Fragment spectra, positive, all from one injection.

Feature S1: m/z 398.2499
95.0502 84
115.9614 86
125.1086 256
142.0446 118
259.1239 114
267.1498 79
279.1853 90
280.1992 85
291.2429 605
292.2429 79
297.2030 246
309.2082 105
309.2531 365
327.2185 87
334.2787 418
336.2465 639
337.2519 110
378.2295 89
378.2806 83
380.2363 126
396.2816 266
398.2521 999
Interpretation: The ion is C19H37NNaO6+. This ion alone may not settle the call. Eluted at 4.1 min.

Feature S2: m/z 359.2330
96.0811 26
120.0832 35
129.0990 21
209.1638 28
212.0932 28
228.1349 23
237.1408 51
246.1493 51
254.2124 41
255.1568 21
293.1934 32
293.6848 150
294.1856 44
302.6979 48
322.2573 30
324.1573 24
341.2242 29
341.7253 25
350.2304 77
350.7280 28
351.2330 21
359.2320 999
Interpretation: Mass differences fit H2O to 341.2242. Small ions: 96.0811 C6H10N+. Formula: undetermined. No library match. Eluted at 3.4 min.

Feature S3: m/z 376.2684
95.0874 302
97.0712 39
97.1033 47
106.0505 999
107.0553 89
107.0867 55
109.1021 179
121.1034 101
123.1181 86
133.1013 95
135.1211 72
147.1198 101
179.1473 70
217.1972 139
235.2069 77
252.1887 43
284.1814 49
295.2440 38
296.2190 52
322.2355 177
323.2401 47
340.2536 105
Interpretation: C19H38NO6+; most likely C19H37NO6 as [M+H]+. No structure assigned. A better scan would help confirm this. Eluted at 4.2 min.

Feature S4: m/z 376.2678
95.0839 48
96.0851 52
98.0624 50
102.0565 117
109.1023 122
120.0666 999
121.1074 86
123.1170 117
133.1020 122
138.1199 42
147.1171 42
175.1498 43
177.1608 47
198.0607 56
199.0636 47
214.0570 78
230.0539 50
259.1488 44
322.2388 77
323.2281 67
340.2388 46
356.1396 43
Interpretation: C19H38NO6+; most likely C19H37NO6 as [M+H]+. No structure assigned. A better scan would help confirm this. Eluted at 3.8 min.

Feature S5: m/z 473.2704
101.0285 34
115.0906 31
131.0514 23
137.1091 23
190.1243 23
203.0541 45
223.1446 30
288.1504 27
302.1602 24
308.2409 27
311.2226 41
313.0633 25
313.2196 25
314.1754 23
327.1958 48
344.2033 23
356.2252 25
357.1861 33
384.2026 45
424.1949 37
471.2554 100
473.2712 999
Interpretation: Small ions: 137.1091 C8H13N2+. Formula: undetermined. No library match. Eluted at 4.0 min.

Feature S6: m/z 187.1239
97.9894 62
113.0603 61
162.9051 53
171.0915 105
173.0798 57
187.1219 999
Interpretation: The ion is C12H15N2+. A better scan would help confirm this. Eluted at 4.3 min.

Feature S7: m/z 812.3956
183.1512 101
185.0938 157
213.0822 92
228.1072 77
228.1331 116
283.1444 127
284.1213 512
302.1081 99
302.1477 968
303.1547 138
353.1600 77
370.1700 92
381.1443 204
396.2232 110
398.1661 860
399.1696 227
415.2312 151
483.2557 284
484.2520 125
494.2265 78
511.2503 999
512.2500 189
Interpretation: Main product ions: 185.0938 C8H13N2O3+, 183.1512 C10H19N2O+. C38H54N9O11+; most likely C38H53N9O11 as [M+H]+. No structure assigned. Eluted at 3.5 min.

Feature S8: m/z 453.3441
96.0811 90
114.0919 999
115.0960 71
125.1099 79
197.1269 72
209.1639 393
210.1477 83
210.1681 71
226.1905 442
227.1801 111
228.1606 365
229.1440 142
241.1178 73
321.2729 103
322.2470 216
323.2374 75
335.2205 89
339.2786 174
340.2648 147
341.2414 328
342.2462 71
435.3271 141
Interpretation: The ion is C24H45N4O4+. Class: Lactams. A better scan would help confirm this. Eluted at 3.6 min.

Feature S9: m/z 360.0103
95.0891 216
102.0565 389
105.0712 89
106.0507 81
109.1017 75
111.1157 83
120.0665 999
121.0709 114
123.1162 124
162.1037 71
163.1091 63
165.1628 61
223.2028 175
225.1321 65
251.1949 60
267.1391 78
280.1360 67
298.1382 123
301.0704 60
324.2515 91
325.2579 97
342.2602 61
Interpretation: Small ions: 111.1157 C8H15+, 109.1017 C8H13+, 105.0712 C8H9+, 102.0565 C4H8NO2+. Formula: undetermined. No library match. Eluted at 4.2 min.

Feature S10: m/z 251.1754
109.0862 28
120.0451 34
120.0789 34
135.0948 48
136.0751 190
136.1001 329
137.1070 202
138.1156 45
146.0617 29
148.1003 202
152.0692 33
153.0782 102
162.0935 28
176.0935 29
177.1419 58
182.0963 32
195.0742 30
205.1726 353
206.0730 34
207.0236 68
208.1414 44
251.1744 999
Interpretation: Fragment formulas: 137.1070 C8H13N2+, 136.0751 C8H10NO+, 120.0451 C7H6NO+. C14H23N2O2+; most likely C14H22N2O2 as [M+H]+. No structure assigned. Class: Carboxylic acids and derivatives. Eluted at 3.3 min.

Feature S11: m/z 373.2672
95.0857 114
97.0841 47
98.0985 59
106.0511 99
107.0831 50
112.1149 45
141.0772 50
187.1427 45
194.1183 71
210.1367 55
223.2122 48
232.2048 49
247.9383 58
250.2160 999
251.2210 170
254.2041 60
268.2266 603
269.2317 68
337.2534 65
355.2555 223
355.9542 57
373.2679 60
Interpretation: Tentative composition C19H37N2O5+. A better scan would help confirm this. Eluted at 3.6 min.
Structure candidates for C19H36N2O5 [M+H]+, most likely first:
  Lipoxamycin, CC(C)CCCC(=O)CCCCCCC(=O)CCN(O)C(=O)C(N)CO 24%
  CCCCCCCCCCCCCC(=O)NCC(=O)NC(CO)C(=O)O 9%
  2-amino-N-(3,10-dioxohexadecyl)-N,3-dihydroxypropanamide, CCCCCCC(=O)CCCCCCC(=O)CCN(O)C(=O)C(N)CO 3%
  none of these 64%

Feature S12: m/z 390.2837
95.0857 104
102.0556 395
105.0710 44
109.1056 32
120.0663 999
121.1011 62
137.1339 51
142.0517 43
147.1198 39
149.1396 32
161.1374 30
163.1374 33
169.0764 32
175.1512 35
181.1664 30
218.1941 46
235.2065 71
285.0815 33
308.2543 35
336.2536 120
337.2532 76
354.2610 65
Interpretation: Mass differences fit 3 H2O to 336.2536. Main product ions: 336.2536 C20H34NO3+, 120.0663 C4H10NO3+, 102.0556 C4H8NO2+, 95.0857 C7H11+. C20H40NO6+; most likely C20H39NO6 as [M+H]+. No structure assigned. Eluted at 4.0 min.

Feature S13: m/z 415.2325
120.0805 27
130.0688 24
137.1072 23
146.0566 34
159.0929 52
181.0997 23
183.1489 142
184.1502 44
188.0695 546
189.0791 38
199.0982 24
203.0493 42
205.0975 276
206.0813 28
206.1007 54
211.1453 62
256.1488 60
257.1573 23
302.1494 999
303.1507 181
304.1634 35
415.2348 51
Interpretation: Tentatively CCC(C)C(N)C(=O)N1CCCC1C(=O)NC(Cc1c[nH]c2ccccc12)C(=O)O or a related isomer (C22H30N4O4, [M+H]+). Class: Carboxylic acids and derivatives. Eluted at 3.3 min.
Structure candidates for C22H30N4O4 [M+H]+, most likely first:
  CCC(C)C(N)C(=O)N1CCCC1C(=O)NC(Cc1c[nH]c2ccccc12)C(=O)O 24%
  CC(C)CC(N)C(=O)N1CCCC1C(=O)NC(Cc1c[nH]c2ccccc12)C(=O)O 16%
  none of these 60%

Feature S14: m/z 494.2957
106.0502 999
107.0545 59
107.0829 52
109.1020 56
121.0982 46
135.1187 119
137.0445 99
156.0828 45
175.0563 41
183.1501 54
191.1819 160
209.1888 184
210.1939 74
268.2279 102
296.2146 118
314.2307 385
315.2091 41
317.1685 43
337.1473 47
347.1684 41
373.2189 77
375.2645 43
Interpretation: Tentative composition C23H44NO10+. Eluted at 3.9 min.

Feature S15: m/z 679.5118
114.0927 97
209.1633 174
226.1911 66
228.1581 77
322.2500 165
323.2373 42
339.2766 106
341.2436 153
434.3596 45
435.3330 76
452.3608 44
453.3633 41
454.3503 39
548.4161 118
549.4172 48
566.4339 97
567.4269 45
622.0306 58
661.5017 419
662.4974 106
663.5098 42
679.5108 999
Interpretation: Mass differences fit H2O to 661.5017. Peaks explained: 661.5017 C36H65N6O5+, 548.4161 C30H54N5O4+, 322.2500 C18H32N3O2+. Tentative composition C36H67N6O6+. Eluted at 3.5 min.

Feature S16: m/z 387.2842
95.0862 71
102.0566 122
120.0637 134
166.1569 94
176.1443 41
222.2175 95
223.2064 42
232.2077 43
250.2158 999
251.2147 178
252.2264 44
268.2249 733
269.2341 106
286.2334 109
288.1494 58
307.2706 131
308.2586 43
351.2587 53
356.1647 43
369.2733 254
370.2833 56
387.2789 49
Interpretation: Mass differences fit H2O to 369.2733. C20H39N2O5+; most likely C20H38N2O5 as [M+H]+. No structure assigned. A better scan would help confirm this. Eluted at 3.7 min.

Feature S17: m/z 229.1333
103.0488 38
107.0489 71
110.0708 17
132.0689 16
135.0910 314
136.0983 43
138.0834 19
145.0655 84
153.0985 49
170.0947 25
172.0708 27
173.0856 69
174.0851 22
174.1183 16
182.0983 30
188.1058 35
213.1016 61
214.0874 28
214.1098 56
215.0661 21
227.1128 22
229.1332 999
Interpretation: Assigned ions: 145.0655 C10H9O+, 135.0910 C8H11N2+, 107.0489 C7H7O+. C14H17N2O+; most likely C14H16N2O as [M+H]+. No structure assigned. Eluted at 3.5 min.

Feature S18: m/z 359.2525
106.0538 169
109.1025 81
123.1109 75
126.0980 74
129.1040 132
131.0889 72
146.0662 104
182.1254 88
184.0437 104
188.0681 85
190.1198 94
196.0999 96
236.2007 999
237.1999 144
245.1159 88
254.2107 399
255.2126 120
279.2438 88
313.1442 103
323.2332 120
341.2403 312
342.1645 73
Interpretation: Mass differences fit 2 H2O to 323.2332. Small ions: 129.1040 C6H13N2O+, 109.1025 C8H13+. Formula: undetermined. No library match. Eluted at 3.3 min.

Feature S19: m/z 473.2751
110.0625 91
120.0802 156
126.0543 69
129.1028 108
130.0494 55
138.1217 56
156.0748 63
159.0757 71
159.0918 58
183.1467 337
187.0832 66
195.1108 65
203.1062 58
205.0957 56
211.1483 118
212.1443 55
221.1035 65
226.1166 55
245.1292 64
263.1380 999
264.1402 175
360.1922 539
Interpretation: C25H37N4O5+; most likely C25H36N4O5 as [M+H]+. No structure assigned. Class: Polypeptides. A better scan would help confirm this. Eluted at 3.3 min.
Structure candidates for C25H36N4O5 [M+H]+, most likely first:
  CCC(C)C(N)C(=O)N1CCCC1C(=O)N1CCCC1C(=O)NC(Cc1ccccc1)C(=O)O (in silico) 6%
  CC(C)CC(N)C(=O)N1CCCC1C(=O)N1CCCC1C(=O)NC(Cc1ccccc1)C(=O)O (in silico) 5%
  none of these 89%

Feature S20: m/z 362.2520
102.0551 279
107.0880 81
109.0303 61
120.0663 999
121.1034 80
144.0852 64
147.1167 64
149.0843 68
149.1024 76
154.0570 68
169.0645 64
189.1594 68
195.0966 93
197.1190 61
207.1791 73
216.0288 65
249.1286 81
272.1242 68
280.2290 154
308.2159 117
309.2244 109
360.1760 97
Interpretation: The ion is C18H36NO6+. A better scan would help confirm this. Eluted at 3.8 min.
Structure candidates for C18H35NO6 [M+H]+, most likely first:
  Broussonetine F, O=C(CCCCO)CCCCCCCC(O)C1NC(CO)C(O)C1O 11%
  Broussonetine E, O=C(CCCO)CCCCCCCCC(O)C1NC(CO)C(O)C1O 3%
  none of these 86%

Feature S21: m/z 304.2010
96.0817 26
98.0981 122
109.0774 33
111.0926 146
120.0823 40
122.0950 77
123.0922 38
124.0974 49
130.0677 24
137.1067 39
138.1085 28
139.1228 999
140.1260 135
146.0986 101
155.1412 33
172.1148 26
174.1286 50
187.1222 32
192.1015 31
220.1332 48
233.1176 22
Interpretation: Assigned ions: 139.1228 C8H15N2+, 111.0926 C6H11N2+, 98.0981 C6H12N+. C17H26N3O2+; most likely C17H25N3O2 as [M+H]+. No structure assigned. Eluted at 3.3 min.

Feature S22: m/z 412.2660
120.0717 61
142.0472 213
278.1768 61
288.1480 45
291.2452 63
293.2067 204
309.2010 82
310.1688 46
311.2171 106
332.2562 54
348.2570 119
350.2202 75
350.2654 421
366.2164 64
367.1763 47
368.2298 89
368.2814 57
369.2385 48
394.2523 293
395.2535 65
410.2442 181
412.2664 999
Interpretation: The ion is C20H39NNaO6+. This ion alone may not settle the call. Eluted at 4.1 min.

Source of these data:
Organism or sample type: Bacillus subtilis
Mass spectrometer: maXis
Study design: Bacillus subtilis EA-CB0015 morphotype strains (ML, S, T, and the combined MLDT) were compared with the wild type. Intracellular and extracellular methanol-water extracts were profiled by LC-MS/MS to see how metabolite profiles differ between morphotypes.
Strain: EA-CB0015
Genotype: morphotype T
Data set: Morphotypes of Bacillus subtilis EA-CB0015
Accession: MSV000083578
